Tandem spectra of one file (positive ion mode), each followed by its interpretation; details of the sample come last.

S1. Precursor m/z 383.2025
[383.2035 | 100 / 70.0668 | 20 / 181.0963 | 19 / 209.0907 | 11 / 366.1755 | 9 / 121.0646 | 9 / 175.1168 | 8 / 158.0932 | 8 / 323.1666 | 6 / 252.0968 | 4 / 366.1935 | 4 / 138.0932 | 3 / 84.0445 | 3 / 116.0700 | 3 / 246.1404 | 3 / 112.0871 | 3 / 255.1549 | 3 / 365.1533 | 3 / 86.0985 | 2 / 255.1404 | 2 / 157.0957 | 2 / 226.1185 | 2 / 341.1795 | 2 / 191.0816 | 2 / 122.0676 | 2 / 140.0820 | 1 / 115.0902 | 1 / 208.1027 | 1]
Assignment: C16H27N6O5+; most likely C16H26N6O5 as [M+H]+. No structure assigned. Class: Polypeptides. It comes off at 1.5 min.
Chance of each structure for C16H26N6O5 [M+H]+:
  PyroGlu-Pro-Arg, NC(N)=NCCCC(NC(=O)C1CCCN1C(=O)C1CCC(=O)N1)C(=O)O 0.47
  other 0.53
Peak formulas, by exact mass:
  383.2035 = precursor
  366.1755 = C16H24N5O5+ loss of NH3
  255.1404 = C6H19N6O5+
  226.1185 = C10H16N3O3+
  209.0907 = C8H11N5O2+•
  191.0816 = C10H11N2O2+
  158.0932 = C6H12N3O2+
  140.0820 = C6H10N3O+
  121.0646 = C8H9O+
  116.0700 = C5H10NO2+
  112.0871 = C5H10N3+
  84.0445 = C4H6NO+

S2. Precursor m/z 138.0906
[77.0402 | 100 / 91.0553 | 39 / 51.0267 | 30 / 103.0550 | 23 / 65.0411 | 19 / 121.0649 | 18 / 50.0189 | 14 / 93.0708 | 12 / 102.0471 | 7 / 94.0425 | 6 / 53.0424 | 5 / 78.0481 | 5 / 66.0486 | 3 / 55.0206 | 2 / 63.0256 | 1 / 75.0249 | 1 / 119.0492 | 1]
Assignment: Composition C8H12NO+; not identified further. Another ion of the same compound would help confirm this. Some main peaks are unassigned, so the spectrum may be mixed. It comes off at 1.5 min.

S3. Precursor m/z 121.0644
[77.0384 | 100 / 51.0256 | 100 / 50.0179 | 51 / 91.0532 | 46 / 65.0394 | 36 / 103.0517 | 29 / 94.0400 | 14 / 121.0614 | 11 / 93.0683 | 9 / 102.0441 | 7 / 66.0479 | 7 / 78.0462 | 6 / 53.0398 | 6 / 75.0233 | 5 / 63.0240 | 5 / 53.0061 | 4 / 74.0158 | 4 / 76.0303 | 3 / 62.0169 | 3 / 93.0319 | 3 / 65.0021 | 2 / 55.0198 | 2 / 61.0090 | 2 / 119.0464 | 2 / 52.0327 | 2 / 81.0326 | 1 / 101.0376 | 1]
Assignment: Composition C8H9O+; not identified further. Another ion of the same compound would help confirm this. It comes off at 1.5 min.

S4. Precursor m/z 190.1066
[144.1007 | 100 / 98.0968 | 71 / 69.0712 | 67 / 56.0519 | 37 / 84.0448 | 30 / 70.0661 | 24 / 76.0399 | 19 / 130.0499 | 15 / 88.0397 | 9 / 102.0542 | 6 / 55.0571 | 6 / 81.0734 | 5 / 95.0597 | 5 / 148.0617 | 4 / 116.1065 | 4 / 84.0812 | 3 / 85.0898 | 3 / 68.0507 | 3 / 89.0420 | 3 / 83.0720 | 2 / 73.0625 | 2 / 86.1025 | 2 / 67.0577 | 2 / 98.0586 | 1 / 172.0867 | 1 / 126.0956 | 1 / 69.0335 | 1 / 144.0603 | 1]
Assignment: Composition C8H16NO4+; not identified further. It comes off at 1.5 min.

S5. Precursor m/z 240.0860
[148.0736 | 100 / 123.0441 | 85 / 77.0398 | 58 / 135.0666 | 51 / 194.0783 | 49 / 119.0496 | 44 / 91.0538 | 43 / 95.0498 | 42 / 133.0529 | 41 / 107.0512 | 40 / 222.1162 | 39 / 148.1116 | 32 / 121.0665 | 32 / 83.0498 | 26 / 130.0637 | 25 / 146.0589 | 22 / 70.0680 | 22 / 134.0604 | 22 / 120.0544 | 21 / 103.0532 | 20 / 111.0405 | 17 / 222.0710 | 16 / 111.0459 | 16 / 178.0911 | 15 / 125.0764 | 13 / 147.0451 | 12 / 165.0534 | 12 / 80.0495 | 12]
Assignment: Composition C11H14NO5+; not identified further. It comes off at 1.6 min.

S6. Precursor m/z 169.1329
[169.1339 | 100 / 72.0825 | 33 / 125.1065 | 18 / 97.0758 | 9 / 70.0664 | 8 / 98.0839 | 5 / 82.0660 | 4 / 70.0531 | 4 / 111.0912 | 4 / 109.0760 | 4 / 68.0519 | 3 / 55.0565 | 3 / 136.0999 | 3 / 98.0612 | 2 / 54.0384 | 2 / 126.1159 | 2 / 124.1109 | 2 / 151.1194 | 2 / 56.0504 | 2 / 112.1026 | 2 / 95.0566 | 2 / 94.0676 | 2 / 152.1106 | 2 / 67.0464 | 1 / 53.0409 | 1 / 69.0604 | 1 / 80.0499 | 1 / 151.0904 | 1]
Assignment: C9H17N2O+; most likely C9H16N2O as [M+H]+. No structure assigned. It comes off at 1.6 min.
Peak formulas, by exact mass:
  169.1339 = precursor
  125.1065 = C7H13N2+ loss of C2H4O
  111.0912 = C6H11N2+ loss of C3H6O
  109.0760 = C6H9N2+ loss of C3H8O
  98.0612 = C5H8NO+ loss of C4H9N
  97.0758 = C5H9N2+ loss of C4H8O
  82.0660 = C5H8N+ loss of C4H9NO
  56.0504 = C3H6N+

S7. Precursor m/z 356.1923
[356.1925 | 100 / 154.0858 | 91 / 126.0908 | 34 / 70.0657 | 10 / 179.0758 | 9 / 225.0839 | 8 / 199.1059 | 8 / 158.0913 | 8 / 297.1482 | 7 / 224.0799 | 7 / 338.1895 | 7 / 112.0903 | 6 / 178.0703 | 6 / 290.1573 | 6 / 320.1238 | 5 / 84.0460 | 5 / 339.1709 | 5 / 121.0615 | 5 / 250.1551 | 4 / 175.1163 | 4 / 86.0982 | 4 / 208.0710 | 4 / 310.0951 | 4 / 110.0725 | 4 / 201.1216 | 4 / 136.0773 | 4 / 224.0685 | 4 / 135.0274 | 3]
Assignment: Best ion formula, uncertain: C15H26N5O5+. This spectrum alone may not be enough to confirm it. It comes off at 1.6 min.
Chance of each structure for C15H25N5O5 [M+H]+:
  CC(C)C(NC(=O)C(N)C(C)O)C(=O)NC(Cc1cnc[nH]1)C(=O)O 0.21
  other 0.79
Peak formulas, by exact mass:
  356.1925 = precursor
  250.1551 = C13H20N3O2+
  208.0710 = C9H10N3O3+
  154.0858 = C8H12NO2+
  126.0908 = C7H12NO+
  121.0615 = C3H9N2O3+
  70.0657 = C4H8N+

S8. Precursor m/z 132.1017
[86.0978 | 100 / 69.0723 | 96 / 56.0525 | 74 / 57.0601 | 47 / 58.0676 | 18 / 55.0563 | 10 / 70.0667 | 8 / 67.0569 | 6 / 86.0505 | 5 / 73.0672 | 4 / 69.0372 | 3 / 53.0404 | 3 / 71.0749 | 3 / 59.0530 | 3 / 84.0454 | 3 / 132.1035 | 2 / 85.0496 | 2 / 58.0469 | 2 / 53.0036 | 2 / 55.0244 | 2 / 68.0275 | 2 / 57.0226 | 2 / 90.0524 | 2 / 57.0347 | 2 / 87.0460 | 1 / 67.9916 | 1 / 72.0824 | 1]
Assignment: Best ion formula, uncertain: C6H14NO2+. Possibly formed in the source. Some main peaks are unassigned, so the spectrum may be mixed. It comes off at 1.5 min.

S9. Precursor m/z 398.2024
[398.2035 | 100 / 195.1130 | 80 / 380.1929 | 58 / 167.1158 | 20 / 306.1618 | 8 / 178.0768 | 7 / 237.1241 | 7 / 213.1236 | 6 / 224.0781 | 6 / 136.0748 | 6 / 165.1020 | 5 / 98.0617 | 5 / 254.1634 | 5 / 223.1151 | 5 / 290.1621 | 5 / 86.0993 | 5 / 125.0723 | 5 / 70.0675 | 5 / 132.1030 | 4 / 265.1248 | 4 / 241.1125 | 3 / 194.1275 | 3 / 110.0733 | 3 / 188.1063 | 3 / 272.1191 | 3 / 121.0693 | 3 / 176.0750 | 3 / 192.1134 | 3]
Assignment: Best ion formula, uncertain: C17H28N5O6+. This spectrum alone may not be enough to confirm it. It comes off at 1.6 min.
Peak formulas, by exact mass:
  398.2035 = precursor
  380.1929 = C17H26N5O5+ loss of H2O
  237.1241 = C12H17N2O3+
  224.0781 = C8H10N5O3+
  213.1236 = C10H17N2O3+
  195.1130 = C10H15N2O2+
  167.1158 = C7H13N5+•
  165.1020 = C9H13N2O+
  132.1030 = C6H14NO2+

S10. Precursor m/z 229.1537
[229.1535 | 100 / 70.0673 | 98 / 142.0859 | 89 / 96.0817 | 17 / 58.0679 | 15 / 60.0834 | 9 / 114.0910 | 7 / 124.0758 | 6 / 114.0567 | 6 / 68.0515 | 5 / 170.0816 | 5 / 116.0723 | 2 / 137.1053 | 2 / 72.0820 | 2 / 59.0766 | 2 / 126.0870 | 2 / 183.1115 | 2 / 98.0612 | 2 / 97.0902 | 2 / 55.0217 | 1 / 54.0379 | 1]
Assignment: Composition C11H21N2O3+; not identified further. A better scan would help confirm this. It comes off at 1.5 min.

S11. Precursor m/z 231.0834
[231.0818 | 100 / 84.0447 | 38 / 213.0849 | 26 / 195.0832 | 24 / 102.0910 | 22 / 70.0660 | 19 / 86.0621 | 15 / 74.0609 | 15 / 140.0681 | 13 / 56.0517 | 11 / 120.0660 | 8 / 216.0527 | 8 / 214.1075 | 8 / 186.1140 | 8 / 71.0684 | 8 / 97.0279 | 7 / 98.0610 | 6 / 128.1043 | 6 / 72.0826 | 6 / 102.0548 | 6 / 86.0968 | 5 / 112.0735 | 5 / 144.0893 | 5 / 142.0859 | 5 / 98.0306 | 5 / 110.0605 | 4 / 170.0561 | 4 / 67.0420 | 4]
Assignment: Small ions: 102.0548 C4H8NO2+. It comes off at 1.5 min.

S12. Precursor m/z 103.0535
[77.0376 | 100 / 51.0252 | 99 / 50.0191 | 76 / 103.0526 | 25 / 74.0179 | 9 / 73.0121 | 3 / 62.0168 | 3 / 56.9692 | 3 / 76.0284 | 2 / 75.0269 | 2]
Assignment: Best ion formula, uncertain: C8H7+. Another ion of the same compound would help confirm this. Some main peaks are unassigned, so the spectrum may be mixed. It comes off at 1.5 min.

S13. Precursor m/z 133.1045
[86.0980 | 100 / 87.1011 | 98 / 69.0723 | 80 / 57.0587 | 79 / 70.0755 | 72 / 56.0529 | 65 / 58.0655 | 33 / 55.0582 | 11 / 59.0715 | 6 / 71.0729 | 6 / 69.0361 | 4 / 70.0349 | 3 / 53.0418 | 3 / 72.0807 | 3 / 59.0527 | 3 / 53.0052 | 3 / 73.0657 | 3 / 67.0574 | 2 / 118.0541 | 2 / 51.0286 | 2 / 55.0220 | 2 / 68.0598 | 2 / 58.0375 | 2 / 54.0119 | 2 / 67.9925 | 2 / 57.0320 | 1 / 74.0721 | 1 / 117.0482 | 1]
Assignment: Best ion formula, uncertain: C6H14NO2+. What was isolated is the M+1 isotope of that ion. It comes off at 1.6 min.

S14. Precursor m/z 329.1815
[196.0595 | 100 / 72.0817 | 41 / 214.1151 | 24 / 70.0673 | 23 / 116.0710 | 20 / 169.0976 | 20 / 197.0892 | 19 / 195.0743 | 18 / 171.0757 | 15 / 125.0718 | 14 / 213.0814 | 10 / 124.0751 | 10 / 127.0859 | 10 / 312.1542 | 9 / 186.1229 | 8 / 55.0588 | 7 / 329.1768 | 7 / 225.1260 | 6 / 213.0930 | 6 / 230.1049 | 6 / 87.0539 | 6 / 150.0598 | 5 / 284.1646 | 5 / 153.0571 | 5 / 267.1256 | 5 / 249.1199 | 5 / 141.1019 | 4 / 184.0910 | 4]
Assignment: [M+H]+ of C14H24N4O5; a weak lead is Val-Asn-Pro, CC(C)C(N)C(=O)NC(CC(N)=O)C(=O)N1CCCC1C(=O)O or something close to it. It comes off at 1.6 min.
Chance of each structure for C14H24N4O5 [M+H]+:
  Val-Asn-Pro, CC(C)C(N)C(=O)NC(CC(N)=O)C(=O)N1CCCC1C(=O)O 0.29
  other 0.71
Peak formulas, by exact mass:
  312.1542 = C14H22N3O5+ loss of NH3
  249.1199 = C8H17N4O5+ loss of C6H8
  197.0892 = C4H13N4O5+
  186.1229 = C8H16N3O2+
  171.0757 = C7H11N2O3+
  169.0976 = C8H13N2O2+
  141.1019 = C7H13N2O+
  127.0859 = C6H11N2O+
  125.0718 = C6H9N2O+
  124.0751 = C7H10NO+
  116.0710 = C5H10NO2+
  72.0817 = C4H10N+

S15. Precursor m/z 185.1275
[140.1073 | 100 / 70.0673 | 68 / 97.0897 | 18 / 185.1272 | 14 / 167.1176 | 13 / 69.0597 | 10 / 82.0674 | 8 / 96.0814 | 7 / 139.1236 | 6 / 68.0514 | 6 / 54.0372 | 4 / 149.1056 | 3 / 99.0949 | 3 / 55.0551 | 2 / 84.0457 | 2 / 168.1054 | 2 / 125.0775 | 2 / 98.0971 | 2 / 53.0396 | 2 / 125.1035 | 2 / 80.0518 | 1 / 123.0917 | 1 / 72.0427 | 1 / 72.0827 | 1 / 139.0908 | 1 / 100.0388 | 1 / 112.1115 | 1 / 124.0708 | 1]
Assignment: Precursor loses H2O to 167.1176, CH3NO to 140.1073. Small ions: 139.1236 C8H15N2+, 96.0814 C6H10N+. It comes off at 1.6 min.

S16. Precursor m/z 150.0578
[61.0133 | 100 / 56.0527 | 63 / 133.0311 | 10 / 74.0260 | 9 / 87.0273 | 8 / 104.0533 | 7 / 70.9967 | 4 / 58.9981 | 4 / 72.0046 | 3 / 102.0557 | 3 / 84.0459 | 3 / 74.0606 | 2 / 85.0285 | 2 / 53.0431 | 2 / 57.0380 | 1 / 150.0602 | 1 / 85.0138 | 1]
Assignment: Composition C5H12NO2S+; not identified further. A better scan would help confirm this. Some main peaks are unassigned, so the spectrum may be mixed. It comes off at 1.5 min.

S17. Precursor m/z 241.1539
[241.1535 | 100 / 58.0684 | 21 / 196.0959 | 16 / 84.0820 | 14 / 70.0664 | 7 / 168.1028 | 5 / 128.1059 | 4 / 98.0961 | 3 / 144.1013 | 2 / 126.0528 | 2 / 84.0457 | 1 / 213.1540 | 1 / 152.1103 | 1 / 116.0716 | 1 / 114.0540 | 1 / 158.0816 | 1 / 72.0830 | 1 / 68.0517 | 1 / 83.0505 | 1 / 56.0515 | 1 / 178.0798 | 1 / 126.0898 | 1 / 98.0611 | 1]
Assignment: Best ion formula, uncertain: C12H21N2O3+. This spectrum alone may not be enough to confirm it. It comes off at 1.5 min.
Peak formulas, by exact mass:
  241.1535 = precursor
  196.0959 = C10H14NO3+ loss of C2H7N
  168.1028 = C9H14NO2+ loss of C3H7NO
  158.0816 = C7H12NO3+ loss of C5H9N
  144.1013 = C7H14NO2+ loss of C5H7NO
  116.0716 = C5H10NO2+
  98.0961 = C6H12N+
  84.0820 = C5H10N+
  70.0664 = C4H8N+

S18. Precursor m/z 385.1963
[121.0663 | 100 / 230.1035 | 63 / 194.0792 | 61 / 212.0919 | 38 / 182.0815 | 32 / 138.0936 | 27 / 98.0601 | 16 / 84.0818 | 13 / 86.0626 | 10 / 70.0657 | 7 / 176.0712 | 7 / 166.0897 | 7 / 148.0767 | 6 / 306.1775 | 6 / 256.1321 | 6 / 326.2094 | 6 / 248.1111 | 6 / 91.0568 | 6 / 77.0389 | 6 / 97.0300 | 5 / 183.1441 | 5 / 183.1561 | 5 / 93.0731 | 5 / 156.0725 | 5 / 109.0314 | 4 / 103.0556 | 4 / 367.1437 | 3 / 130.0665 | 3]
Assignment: Best ion formula, uncertain: C18H29N2O7+. It comes off at 1.6 min.
Chance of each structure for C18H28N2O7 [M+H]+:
  NCCc1ccc(OC(=O)CCCNCC(=O)C(O)C(O)C(O)CO)cc1 (in silico) 0.09
  O=C(CCCNCC1(O)OC(CO)C(O)C1O)NCCc1ccc(O)cc1 (in silico) 0.03
  other 0.88
Peak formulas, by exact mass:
  256.1321 = C16H18NO2+
  230.1035 = C10H16NO5+
  212.0919 = C10H14NO4+
  182.0815 = C9H12NO3+
  176.0712 = C10H10NO2+
  148.0767 = C9H10NO+
  98.0601 = C5H8NO+
  84.0818 = C5H10N+
  77.0389 = C6H5+
  70.0657 = C4H8N+

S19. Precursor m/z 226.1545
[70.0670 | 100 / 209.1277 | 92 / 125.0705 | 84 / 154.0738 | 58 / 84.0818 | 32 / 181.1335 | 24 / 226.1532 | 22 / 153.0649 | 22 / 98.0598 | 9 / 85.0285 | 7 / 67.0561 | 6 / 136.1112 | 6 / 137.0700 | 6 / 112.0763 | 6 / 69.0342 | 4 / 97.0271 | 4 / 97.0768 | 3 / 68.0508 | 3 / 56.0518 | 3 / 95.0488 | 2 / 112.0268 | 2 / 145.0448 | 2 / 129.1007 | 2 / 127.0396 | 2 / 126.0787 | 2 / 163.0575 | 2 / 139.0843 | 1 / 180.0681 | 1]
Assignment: C11H20N3O2+; most likely C11H19N3O2 as [M+H]+. No structure assigned. It comes off at 1.5 min.
Chance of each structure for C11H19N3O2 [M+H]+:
  NCCCCC1NC(=O)C2CCCN2C1=O 0.30
  other 0.70
Peak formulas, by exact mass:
  226.1532 = precursor
  209.1277 = C11H17N2O2+ loss of NH3
  181.1335 = C10H17N2O+ loss of CH3NO
  154.0738 = C7H10N2O2+•
  125.0705 = C6H9N2O+
  112.0763 = C6H10NO+
  98.0598 = C5H8NO+
  85.0285 = C4H5O2+
  84.0818 = C5H10N+
  69.0342 = C4H5O+

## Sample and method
Source given for the study: vinegar
Instrument: Agilent 5977B,  TripleTOF5600
Material: commercial vinegar
Study: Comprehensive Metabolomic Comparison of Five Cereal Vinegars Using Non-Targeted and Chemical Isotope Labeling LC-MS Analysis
